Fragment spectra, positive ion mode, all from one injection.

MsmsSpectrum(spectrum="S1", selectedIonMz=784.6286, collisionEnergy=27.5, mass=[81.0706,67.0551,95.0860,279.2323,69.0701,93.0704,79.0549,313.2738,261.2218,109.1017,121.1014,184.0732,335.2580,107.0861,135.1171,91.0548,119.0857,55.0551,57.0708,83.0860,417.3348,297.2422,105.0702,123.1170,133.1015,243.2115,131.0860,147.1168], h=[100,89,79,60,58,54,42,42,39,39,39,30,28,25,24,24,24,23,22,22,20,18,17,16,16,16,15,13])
By mass alone: 147.1168 C11H15+, 135.1171 C10H15+, 133.1015 C10H13+, 131.0860 C10H11+, 123.1170 C9H15+, 121.1014 C9H13+, 119.0857 C9H11+, 109.1017 C8H13+, 107.0861 C8H11+, 105.0702 C8H9+, 95.0860 C7H11+, 93.0704 C7H9+, 91.0548 C7H7+, 83.0860 C6H11+, 81.0706 C6H9+, 69.0701 C5H9+. Often a marker: 91.0548 (benzyl or tropylium); isomers are possible.

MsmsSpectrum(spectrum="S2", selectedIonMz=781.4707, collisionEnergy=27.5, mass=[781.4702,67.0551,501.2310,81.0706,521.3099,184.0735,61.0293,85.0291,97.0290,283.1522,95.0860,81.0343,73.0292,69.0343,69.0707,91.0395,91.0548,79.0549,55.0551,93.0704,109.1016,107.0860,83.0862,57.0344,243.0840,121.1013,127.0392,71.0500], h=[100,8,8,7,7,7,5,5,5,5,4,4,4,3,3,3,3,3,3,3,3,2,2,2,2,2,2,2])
By mass alone: 127.0392 C6H7O3+, 121.1013 C9H13+, 109.1016 C8H13+, 107.0860 C8H11+, 97.0290 C5H5O2+, 95.0860 C7H11+, 93.0704 C7H9+, 91.0548 C7H7+, 91.0395 C3H7O3+, 85.0291 C4H5O2+, 83.0862 C6H11+, 79.0549 C6H7+. Often a marker: 91.0548 (benzyl or tropylium); isomers are possible.

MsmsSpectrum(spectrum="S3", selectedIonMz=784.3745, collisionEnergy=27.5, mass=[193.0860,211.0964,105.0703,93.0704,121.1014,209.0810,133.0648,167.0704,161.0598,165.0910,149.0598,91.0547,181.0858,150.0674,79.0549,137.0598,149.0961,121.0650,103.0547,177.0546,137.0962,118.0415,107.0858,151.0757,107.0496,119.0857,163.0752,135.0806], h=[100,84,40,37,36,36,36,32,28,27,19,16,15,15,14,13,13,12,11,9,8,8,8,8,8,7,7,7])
Best ion formula, uncertain: C38H58NO16+.
Peaks: 211.0964 C11H15O4+ | 209.0810 C11H13O4+ | 193.0860 C11H13O3+ | 181.0858 C10H13O3+ | 177.0546 C10H9O3+ | 167.0704 C9H11O3+ | 165.0910 C10H13O2+ | 163.0752 C10H11O2+ | 161.0598 C10H9O2+ | 151.0757 C9H11O2+ | 150.0674 C9H10O2+• | 149.0961 C10H13O+ | 149.0598 C9H9O2+ | 137.0962 C9H13O+ | 137.0598 C8H9O2+ | 135.0806 C9H11O+ | 133.0648 C9H9O+ | 121.1014 C9H13+ | 121.0650 C8H9O+ | 119.0857 C9H11+ | 107.0858 C8H11+ | 107.0496 C7H7O+ | 105.0703 C8H9+ | 103.0547 C8H7+ | 93.0704 C7H9+ | 91.0547 C7H7+ | 79.0549 C6H7+

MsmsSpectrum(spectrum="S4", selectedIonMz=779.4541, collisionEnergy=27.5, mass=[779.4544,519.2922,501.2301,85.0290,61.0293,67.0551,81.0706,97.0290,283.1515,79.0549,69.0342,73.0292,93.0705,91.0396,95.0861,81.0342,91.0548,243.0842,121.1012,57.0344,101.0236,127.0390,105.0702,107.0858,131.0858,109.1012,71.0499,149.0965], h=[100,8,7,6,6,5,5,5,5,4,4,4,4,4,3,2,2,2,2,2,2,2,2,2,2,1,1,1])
C40H68NaO13+; most likely C40H68O13 as [M+Na]+. No structure assigned.
Peaks: 779.4544 C40H68NaO13+ precursor | 519.2922 C27H44NaO8+ | 501.2301 C22H38NaO11+ | 283.1515 C13H24NaO5+ | 243.0842 C9H16NaO6+ | 149.0965 C10H13O+ | 131.0858 C10H11+ | 127.0390 C6H7O3+ | 121.1012 C9H13+ | 109.1012 C8H13+ | 107.0858 C8H11+ | 105.0702 C8H9+ | 101.0236 C4H5O3+ | 97.0290 C5H5O2+ | 95.0861 C7H11+ | 93.0705 C7H9+ | 91.0548 C7H7+ | 91.0396 C3H7O3+ | 85.0290 C4H5O2+ | 81.0706 C6H9+ | 81.0342 C5H5O+ | 79.0549 C6H7+ | 73.0292 C3H5O2+ | 71.0499 C4H7O+ | 69.0342 C4H5O+ | 67.0551 C5H7+ | 61.0293 C2H5O2+ | 57.0344 C3H5O+

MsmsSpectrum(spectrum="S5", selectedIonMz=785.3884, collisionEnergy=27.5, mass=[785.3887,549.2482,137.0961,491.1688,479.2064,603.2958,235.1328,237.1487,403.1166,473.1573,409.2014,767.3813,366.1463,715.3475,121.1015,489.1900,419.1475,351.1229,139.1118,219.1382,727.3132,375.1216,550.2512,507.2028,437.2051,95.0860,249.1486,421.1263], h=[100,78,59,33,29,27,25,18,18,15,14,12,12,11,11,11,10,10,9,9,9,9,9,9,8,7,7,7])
By mass alone: 139.1118 C9H15O+, 137.0961 C9H13O+, 121.1015 C9H13+, 95.0860 C7H11+.

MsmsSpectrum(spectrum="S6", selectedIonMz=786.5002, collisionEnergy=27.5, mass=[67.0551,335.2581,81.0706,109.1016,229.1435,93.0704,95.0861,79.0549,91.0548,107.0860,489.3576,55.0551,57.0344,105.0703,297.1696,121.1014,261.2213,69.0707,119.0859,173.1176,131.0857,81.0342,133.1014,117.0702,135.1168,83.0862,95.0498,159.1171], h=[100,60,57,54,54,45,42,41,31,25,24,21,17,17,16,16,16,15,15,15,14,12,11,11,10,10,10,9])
Best ion formula, uncertain: C41H72NO13+.
Peaks: 489.3576 C30H49O5+ | 335.2581 C21H35O3+ | 297.1696 C16H25O5+ | 261.2213 C18H29O+ | 229.1435 C12H21O4+ | 173.1176 C9H17O3+ | 159.1171 C12H15+ | 135.1168 C10H15+ | 133.1014 C10H13+ | 131.0857 C10H11+ | 121.1014 C9H13+ | 119.0859 C9H11+ | 117.0702 C9H9+ | 109.1016 C8H13+ | 107.0860 C8H11+ | 105.0703 C8H9+ | 95.0861 C7H11+ | 95.0498 C6H7O+ | 93.0704 C7H9+ | 91.0548 C7H7+ | 83.0862 C6H11+ | 81.0706 C6H9+ | 81.0342 C5H5O+ | 79.0549 C6H7+ | 69.0707 C5H9+ | 67.0551 C5H7+ | 57.0344 C3H5O+ | 55.0551 C4H7+

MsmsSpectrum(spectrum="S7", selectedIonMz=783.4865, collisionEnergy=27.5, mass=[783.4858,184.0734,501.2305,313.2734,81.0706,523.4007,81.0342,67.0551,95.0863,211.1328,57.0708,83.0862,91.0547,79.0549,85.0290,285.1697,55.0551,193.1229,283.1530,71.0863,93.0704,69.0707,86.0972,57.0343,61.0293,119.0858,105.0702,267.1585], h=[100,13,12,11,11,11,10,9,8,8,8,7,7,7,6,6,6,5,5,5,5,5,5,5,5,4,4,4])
By mass alone: 119.0858 C9H11+, 105.0702 C8H9+, 93.0704 C7H9+, 91.0547 C7H7+, 85.0290 C4H5O2+, 83.0862 C6H11+, 81.0706 C6H9+, 81.0342 C5H5O+, 79.0549 C6H7+. Often a marker: 91.0547 (benzyl or tropylium); isomers are possible.

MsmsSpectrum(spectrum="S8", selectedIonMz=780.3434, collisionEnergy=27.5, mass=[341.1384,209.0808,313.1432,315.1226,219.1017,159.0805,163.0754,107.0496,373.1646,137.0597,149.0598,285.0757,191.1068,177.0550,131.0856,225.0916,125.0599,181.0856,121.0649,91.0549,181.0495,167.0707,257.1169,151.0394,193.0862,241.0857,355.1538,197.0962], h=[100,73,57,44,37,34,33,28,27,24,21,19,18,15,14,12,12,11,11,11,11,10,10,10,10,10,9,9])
Best ion formula, uncertain: C38H54NO16+.
Peaks: 373.1646 C21H25O6+ | 355.1538 C21H23O5+ | 341.1384 C20H21O5+ | 315.1226 C18H19O5+ | 313.1432 C19H21O4+ | 285.0757 C16H13O5+ | 257.1169 C16H17O3+ | 241.0857 C15H13O3+ | 225.0916 C15H13O2+ | 219.1017 C13H15O3+ | 209.0808 C11H13O4+ | 197.0962 C14H13O+ | 193.0862 C11H13O3+ | 191.1068 C12H15O2+ | 181.0856 C10H13O3+ | 181.0495 C9H9O4+ | 177.0550 C10H9O3+ | 167.0707 C9H11O3+ | 163.0754 C10H11O2+ | 159.0805 C11H11O+ | 151.0394 C8H7O3+ | 149.0598 C9H9O2+ | 137.0597 C8H9O2+ | 131.0856 C10H11+ | 125.0599 C7H9O2+ | 121.0649 C8H9O+ | 107.0496 C7H7O+ | 91.0549 C7H7+

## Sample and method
Species named by the depositors: Callistemon rigidus
Instrument: Q Exactive
Study: Reference metabolome of Callistemon rigidus, several tissues, redundant spectra removed
